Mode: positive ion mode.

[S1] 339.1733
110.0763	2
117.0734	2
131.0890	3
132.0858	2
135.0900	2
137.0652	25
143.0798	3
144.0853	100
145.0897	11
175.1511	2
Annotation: Best ion formula, uncertain: C20H23N2O3+. A better scan would help confirm this. Much of the strong signal is not assigned to this ion. It comes off at 4.8 min.

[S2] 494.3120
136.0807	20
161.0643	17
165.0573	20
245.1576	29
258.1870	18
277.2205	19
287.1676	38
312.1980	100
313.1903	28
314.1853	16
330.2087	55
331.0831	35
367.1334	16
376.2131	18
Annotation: Best ion formula, uncertain: C27H44NO7+. This spectrum alone may not be enough to confirm it. It comes off at 4.8 min.

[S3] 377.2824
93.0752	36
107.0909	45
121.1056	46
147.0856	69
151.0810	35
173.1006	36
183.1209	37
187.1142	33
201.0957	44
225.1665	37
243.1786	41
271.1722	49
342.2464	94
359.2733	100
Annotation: Best ion formula, uncertain: C22H37N2O3+. A better scan would help confirm this. Much of the strong signal is not assigned to this ion. It comes off at 4.8 min.

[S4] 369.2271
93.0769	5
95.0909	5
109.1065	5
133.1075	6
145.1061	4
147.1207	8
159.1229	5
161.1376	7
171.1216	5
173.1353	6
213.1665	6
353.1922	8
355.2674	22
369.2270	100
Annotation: Ion formula C18H34NaO6+; adduct and structure open. This ion alone may not settle the call. It comes off at 4.8 min.

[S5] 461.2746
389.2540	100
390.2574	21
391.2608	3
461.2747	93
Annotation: C21H42NaO9+; most likely C21H42O9 as [M+Na]+. No structure assigned. (p = 0.78). It comes off at 4.8 min.
Possible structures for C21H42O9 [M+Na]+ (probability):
  0.24 CC(O)COC(C)COC(C)COC(C)COC(C)COC(C)COCCC(=O)O
  0.11 CC(O)COC(C)COC(C)COC(C)COC(C)COC(C)COC(C)C(=O)O (in silico)
  0.65 none of these

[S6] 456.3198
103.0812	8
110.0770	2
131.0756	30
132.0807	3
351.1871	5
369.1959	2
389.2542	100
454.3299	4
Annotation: C21H46NO9+; most likely C21H42O9 as [M+NH4]+. No structure assigned. A better scan would help confirm this. (p = 0.70). It comes off at 4.9 min.

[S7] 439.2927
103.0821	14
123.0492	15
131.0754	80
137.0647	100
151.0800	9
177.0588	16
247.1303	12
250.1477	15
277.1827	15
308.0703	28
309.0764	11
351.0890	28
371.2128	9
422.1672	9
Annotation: Best ion formula, uncertain: C21H43O9+. This ion alone may not settle the call. Much of the strong signal is not assigned to this ion. It comes off at 4.9 min.

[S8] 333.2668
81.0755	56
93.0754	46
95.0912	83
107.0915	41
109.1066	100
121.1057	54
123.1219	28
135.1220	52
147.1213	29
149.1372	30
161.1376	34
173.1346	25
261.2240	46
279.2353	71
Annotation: C18H37O5+; most likely C18H36O5 as [M+H]+. No structure assigned. Much of the strong signal is not assigned to this ion. It comes off at 4.9 min.

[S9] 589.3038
299.1417	21	C17H19N2O3+
343.1693	10
346.1955	10
348.2091	20	C22H26N3O+
392.2007	15
406.2145	18	C24H28N3O3+ loss of C9H13NO3
421.2393	20
422.2424	9
447.2150	8
464.2194	98	C26H30N3O5+ loss of C7H11NO
465.2268	92	C26H31N3O5+•
466.2343	100	C26H32N3O5+ loss of C7H9NO
467.2379	21
589.3026	34
Annotation: C33H41N4O6+; most likely C33H40N4O6 as [M+H]+. No structure assigned. Likely class: Tetrapyrroles and derivatives. (p = 0.87). It comes off at 4.9 min.
Possible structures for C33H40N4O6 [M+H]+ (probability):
  0.13 CC=C1C(=CC2=NC(=Cc3[nH]c(CC4NC(=O)C(CC)=C4C)c(C)c3CCC(=O)O)C(CCC(=O)O)=C2C)NC(=O)C1C (in silico)
  0.87 none of these

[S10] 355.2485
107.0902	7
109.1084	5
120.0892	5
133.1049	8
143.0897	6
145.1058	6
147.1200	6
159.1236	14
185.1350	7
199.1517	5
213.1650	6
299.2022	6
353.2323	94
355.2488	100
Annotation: Ion formula C20H35O5+; adduct and structure open. A better scan would help confirm this. It comes off at 4.9 min.

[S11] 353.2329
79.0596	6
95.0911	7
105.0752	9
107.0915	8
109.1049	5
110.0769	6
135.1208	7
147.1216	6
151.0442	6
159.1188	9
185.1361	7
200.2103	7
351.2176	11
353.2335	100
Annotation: Ion formula C20H33O5+; adduct and structure open. A better scan would help confirm this. It comes off at 4.9 min.

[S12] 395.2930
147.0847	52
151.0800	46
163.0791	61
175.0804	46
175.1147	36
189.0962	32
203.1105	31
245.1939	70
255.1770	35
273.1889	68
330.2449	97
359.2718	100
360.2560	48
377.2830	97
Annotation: Ion formula C22H39N2O4+; adduct and structure open. A better scan would help confirm this. Much of the strong signal is not assigned to this ion. It comes off at 4.9 min.

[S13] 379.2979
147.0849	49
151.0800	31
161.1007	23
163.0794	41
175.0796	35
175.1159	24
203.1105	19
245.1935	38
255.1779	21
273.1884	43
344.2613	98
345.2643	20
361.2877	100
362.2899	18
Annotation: Best ion formula, uncertain: C22H39N2O3+. A better scan would help confirm this. Much of the strong signal is not assigned to this ion. It comes off at 5.1 min.

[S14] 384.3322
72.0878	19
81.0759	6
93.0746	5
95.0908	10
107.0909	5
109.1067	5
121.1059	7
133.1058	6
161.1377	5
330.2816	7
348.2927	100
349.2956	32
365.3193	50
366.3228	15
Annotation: Best ion formula, uncertain: C22H43N2O3+. What was isolated is the M+1 isotope of that ion. (p = 0.73). It comes off at 5.1 min.

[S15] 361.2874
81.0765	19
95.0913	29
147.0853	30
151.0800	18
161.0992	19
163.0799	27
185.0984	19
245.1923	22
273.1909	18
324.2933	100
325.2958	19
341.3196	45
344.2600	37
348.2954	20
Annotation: Ion formula C22H37N2O2+; adduct and structure open. A better scan would help confirm this. Much of the strong signal is not assigned to this ion. It comes off at 5.1 min.

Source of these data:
Organism: Mus musculus
Acquired on: impact
Preparation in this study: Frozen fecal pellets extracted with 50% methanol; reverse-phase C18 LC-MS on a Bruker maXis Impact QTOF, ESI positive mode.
Method: LC-MS C18 positive ESI, maXis Impact
Treatment: uninfected control
Infection phase: post
Health: healthy
Extract: 50% methanol
Material: feces
Time: day 28 post-infection
Latitude and longitude as deposited: 32.84 N, 117.26 W
Accession: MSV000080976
